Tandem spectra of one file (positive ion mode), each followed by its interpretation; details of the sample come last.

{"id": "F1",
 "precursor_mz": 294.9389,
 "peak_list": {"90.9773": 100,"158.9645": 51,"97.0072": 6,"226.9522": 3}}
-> Reads as inorganic or metal-containing ion. Retention time: 10.7 min. Energy setting: 27.5.

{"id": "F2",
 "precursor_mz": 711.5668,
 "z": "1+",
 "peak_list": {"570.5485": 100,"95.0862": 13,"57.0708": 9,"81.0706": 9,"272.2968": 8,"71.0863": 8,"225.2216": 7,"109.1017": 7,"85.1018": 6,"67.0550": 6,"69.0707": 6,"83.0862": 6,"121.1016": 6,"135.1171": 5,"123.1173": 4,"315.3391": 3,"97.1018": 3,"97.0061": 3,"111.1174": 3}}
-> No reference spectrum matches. No confident formula. Mass differences fit C2H8NO4P to 570.5485. Low-mass fragments fit 121.1016 C9H13+, 109.1017 C8H13+, 95.0862 C7H11+, 85.1018 C6H13+, 83.0862 C6H11+. Retention time: 10.6 min. Energy setting: 27.5.

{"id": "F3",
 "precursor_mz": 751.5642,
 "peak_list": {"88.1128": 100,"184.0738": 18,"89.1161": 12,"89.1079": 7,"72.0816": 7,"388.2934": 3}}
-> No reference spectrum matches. No confident formula. Low-mass fragments fit 89.1079 C4H13N2+, 88.1128 C5H14N+. Retention time: 10.8 min. Energy setting: 27.5.

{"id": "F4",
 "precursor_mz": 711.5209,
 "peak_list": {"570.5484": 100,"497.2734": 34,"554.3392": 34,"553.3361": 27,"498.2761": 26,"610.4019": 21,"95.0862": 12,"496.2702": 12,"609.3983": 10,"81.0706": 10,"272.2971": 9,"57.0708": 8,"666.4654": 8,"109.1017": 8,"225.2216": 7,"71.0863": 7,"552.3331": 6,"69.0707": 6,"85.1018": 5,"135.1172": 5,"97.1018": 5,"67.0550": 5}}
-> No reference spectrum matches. No confident formula. Low-mass fragments fit 135.1172 C10H15+, 109.1017 C8H13+, 97.1018 C7H13+, 95.0862 C7H11+, 85.1018 C6H13+. The spectrum may be mixed. Retention time: 10.8 min. Energy setting: 27.5.

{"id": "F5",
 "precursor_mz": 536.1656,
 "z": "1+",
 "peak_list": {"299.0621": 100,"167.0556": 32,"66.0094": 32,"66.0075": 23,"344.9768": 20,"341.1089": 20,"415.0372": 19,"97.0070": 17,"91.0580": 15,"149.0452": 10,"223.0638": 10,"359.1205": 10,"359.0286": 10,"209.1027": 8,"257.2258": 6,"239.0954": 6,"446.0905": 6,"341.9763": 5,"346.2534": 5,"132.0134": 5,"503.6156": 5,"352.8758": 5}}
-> Reads as siloxane background ion. A better scan would help confirm this. Retention time: 10.6 min. Energy setting: 27.5.

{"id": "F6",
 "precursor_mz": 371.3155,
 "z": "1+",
 "peak_list": {"129.0550": [100, "C6H9O3+"],"147.0655": [89, "C6H11O4+"],"101.0603": [34, "C5H9O2+"],"71.0864": [32, "C5H11+"],"111.0446": [28, "C6H7O2+"],"97.0073": 26,"91.0579": 20,"57.0707": [19, "C4H9+"],"171.1019": [16, "C9H15O3+"],"285.0101": 13,"329.0859": 8,"189.1125": [6, "C9H17O4+"],"268.2637": 6,"73.0476": 5,"228.7568": 4,"355.0734": 4,"263.7443": 4,"89.0605": 4,"272.8871": 3,"133.1046": 3,"137.0047": 3,"273.0649": 3}}
-> Tentatively Di(2-ethylhexyl) adipate, CCCCC(CC)COC(=O)CCCCC(=O)OCC(CC)CCCC (C22H42O4, [M+H]+). Class: Fatty Acyls. Retention time: 10.7 min. Energy setting: 27.5.
Candidates for C22H42O4 [M+H]+, with the chance of each: Di(2-ethylhexyl) adipate, CCCCC(CC)COC(=O)CCCCC(=O)OCC(CC)CCCC, p=66% | Dioctyl adipate, CCCCCCCCOC(=O)CCCCC(=O)OCCCCCCCC, p=8% | other, p=26%

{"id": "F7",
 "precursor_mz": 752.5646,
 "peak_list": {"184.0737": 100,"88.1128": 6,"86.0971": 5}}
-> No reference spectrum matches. Ranked ion formulas (unconfirmed): C41H79NNaO9+ (81% of fragment height). Low-mass fragments fit 88.1128 C5H14N+. The spectrum may be mixed. Retention time: 10.8 min. Energy setting: 27.5.

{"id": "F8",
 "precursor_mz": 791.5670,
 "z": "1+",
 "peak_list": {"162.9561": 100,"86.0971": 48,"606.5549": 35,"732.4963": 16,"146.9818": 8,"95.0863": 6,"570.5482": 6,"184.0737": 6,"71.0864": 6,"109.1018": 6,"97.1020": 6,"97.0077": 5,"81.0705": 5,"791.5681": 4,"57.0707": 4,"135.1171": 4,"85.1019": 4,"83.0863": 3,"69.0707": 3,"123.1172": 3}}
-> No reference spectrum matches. No confident formula. Low-mass fragments fit 109.1018 C8H13+, 86.0971 C5H12N+. Retention time: 10.6 min. Energy setting: 27.5.

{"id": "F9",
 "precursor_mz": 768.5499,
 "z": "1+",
 "peak_list": {"146.9821": [100, "C2H5NaO4P+"],"184.0738": 95,"86.0972": [38, "C5H12N+"],"585.4865": [38, "C36H66NaO4+"],"627.5352": [38, "C39H72NaO4+"],"563.5046": [27, "C36H67O4+"],"185.0773": 12,"167.9801": 11,"95.0862": [10, "C7H11+"],"709.4791": [10, "C38H71NaO8P+ (C3H9N lost)"],"83.0862": [10, "C6H11+"],"226.9521": 9,"81.0706": [8, "C6H9+"],"93.0705": [8, "C7H9+"],"592.5309": [7, "C37H70NO4+"],"107.0861": [6, "C8H11+"],"109.1018": [6, "C8H13+"],"97.1018": [6, "C7H13+"],"69.0708": [6, "C5H9+"],"185.9903": 6,"97.0082": 5,"67.0551": [5, "C5H7+"]}}
-> Best ion formula, uncertain: C41H80NNaO8P+. Another ion of the same compound would help confirm this. Retention time: 10.7 min. Energy setting: 27.5.

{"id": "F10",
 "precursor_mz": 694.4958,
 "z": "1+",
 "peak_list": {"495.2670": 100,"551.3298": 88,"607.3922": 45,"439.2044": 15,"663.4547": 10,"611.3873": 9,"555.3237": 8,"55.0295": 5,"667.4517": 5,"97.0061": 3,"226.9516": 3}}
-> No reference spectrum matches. No confident formula. Mass differences fit CH5N to 663.4547. Low-mass fragments fit 55.0295 C2H3N2+. Retention time: 10.8 min. Energy setting: 27.5.

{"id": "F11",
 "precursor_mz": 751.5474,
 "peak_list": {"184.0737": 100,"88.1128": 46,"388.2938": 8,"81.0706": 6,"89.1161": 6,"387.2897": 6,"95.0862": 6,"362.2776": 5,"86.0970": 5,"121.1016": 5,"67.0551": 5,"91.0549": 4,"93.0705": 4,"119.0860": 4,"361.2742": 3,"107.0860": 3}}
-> Best ion formula, uncertain: C43H77NO7P+. Class: Glycerophospholipids. What was isolated is the M+1 isotope of that ion. Retention time: 10.7 min. Energy setting: 27.5.

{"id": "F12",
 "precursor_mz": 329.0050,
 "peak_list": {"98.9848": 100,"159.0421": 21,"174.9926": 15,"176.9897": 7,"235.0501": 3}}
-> Best ion formula, uncertain: C9H19Cl3O4P+. What was isolated is the M+2 isotope of that ion. Retention time: 10.7 min. Energy setting: 27.5.

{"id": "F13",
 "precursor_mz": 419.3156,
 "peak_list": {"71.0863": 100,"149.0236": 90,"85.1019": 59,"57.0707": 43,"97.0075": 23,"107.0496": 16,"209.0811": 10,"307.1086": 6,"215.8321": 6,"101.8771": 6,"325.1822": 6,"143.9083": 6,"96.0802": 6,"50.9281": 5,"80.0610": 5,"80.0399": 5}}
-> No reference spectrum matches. No confident formula. Low-mass fragments fit 107.0496 C7H7O+, 85.1019 C6H13+. Retention time: 10.6 min. Energy setting: 27.5.

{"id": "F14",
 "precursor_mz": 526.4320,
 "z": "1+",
 "peak_list": {"133.0862": 100,"89.0604": 86,"65.9652": 36,"177.1128": 26,"97.0074": 19,"65.9632": 19,"107.0708": [12, "C4H11O3+"],"128.9541": 11,"327.2021": [10, "C14H31O8+"],"149.1176": [9, "C7H17O3+"],"239.1492": [7, "C10H23O6+"],"85.1019": [6, "C6H13+"],"347.9796": 5,"336.6660": 5,"126.0319": 5,"523.7156": 5,"510.4967": 5,"372.1276": 5,"323.2630": 5,"180.9514": 4,"374.1812": 4,"276.2773": 4}}
-> C27H60NO8+; most likely C27H56O8 as [M+NH4]+. No structure assigned. Class: Organooxygen compounds. Retention time: 10.6 min. Energy setting: 27.5.
Candidates for C27H56O8 [M+NH4]+, with the chance of each: CCCCCCCCCCCCCOCCOCCOCCOCCOCCOCCOCCO, p=27% | CC(C)CCCCCCCCCCOCCOCCOCCOCCOCCOCCOCCO, p=7% | CCCCCCCCCCCC(C)OCCOCCOCCOCCOCCOCCOCCO (in silico), p=4% | other, p=62%

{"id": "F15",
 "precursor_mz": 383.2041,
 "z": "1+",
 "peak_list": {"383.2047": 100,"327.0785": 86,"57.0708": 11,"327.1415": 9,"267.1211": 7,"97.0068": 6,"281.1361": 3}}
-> Composition C18H32NaO7+; not identified further. Retention time: 10.8 min. Energy setting: 27.5.

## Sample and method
Organism or sample type: Homo sapiens
Instrument: Thermo Q Exactive Orbitrap
Preparation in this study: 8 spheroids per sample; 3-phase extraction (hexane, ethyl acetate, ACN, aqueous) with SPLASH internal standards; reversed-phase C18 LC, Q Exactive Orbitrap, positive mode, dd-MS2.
Material: Adipocyte spheroids
Strain: TERT-hWA
Method: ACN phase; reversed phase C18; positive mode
Extract: ACN phase
Treatment: adipogenic differentiation cocktail
Time: day 0
Data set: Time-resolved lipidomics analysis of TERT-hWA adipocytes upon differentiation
